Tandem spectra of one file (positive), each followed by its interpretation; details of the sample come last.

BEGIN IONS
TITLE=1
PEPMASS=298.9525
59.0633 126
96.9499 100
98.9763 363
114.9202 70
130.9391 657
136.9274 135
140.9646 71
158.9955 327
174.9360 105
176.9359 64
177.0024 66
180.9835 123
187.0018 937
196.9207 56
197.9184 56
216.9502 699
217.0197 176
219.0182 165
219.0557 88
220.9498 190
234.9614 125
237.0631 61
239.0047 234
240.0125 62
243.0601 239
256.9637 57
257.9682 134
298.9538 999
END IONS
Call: Reads as inorganic or metal-containing ion. A better scan would help confirm this. Estimated probability 0.68. It comes off at 1104 s.

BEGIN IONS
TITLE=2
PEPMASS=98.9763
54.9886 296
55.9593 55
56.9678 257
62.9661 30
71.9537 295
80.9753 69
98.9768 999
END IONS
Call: Reads as inorganic or metal-containing ion. Estimated probability 0.80. It comes off at 1106 s.

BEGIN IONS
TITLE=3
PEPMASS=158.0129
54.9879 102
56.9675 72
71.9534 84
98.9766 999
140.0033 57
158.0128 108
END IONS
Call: Reads as inorganic or metal-containing ion. Estimated probability 0.80. It comes off at 1107 s.

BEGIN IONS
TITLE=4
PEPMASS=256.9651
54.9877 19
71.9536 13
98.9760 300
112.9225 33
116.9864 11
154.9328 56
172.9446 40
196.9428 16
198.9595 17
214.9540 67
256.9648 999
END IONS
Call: Reads as inorganic or metal-containing ion. Estimated probability 0.80. It comes off at 1112 s.

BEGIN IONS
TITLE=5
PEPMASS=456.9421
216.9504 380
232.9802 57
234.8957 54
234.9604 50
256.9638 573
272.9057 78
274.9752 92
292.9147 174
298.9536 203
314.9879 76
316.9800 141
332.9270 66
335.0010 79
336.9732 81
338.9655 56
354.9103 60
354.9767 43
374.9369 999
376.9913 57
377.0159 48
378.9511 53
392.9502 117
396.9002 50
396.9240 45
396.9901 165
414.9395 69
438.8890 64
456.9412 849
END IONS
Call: Reads as inorganic or metal-containing ion. Estimated probability 0.80. It comes off at 1113 s.

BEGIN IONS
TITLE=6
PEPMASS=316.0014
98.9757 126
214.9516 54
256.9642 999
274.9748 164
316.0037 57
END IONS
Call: Reads as inorganic or metal-containing ion. Estimated probability 0.80. It comes off at 1116 s.

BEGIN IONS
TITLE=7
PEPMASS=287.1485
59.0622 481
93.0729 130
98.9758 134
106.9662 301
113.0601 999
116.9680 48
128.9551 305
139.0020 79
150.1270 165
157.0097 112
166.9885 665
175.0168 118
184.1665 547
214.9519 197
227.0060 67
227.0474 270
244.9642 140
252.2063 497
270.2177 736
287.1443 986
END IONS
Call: [M+H]+ of C14H22O6; best candidate, uncertain: C=C(C)C(=O)OCCOCCOCCOC(=O)C(=C)C. It comes off at 1153 s.

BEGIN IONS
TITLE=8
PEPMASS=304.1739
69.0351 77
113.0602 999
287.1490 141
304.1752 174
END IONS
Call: Likely C=C(C)C(=O)OCCOCCOCCOC(=O)C(=C)C (C14H22O6, [M+NH4]+). Likely class: Carboxylic acids and derivatives. Estimated probability 0.79. It comes off at 1162 s.
Chance of each structure for C14H22O6 [M+NH4]+: 79% C=C(C)C(=O)OCCOCCOCCOC(=O)C(=C)C; 21% not listed
Peaks: 113.0602: C6H9O2+; 287.1490: C14H23O6+ loss of NH3; 304.1752: C14H26NO6+ (precursor)

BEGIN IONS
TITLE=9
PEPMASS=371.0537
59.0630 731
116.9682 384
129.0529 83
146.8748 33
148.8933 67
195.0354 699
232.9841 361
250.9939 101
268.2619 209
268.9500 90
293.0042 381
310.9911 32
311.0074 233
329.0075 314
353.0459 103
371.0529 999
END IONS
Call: Losses from the precursor: H2O to 353.0459, C3H6 to 329.0075. No formula scored well. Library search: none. It comes off at 1174 s.

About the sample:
Organism: Homo sapiens
Study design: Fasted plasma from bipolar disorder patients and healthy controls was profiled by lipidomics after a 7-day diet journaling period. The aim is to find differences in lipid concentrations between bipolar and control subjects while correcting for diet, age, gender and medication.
Method: positive mode QTOF
Material: fasted plasma
Clinical group: healthy control
Study: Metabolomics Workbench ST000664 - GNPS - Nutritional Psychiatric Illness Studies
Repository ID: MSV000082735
